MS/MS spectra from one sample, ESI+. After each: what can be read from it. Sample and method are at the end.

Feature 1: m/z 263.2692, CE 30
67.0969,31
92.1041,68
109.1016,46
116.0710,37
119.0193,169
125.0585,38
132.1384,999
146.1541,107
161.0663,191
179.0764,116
Ion formula probably C14H35N2O2+. Retention time: 227 s.
Annotated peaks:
  109.1016 C8H13+
  132.1384 C7H18NO+
  146.1541 C8H20NO+

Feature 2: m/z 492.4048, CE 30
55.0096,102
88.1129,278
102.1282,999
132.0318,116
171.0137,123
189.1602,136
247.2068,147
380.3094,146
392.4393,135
Ion formula probably C30H54NO4+. Retention time: 227 s.
Annotated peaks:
  88.1129 C5H14N+
  102.1282 C6H16N+
  247.2068 C17H27O+
  380.3094 C27H40O+•

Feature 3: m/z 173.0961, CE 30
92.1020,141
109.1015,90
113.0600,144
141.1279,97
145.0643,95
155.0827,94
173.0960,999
Ion formula probably C12H13O+. Possibly formed in the source. The spectrum may be mixed. Retention time: 228 s.

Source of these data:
Source: Homo sapiens
Mass spectrometer: Thermo Q Exactive Orbitrap
Method: lipidomics, positive mode
Material: cultured CD34+-derived reticulocytes
Extract: MeOH:MeCN:H2O (5:3:2)
Dataset: Complete absence of GLUT1 does not impair human terminal erythroid differentiation
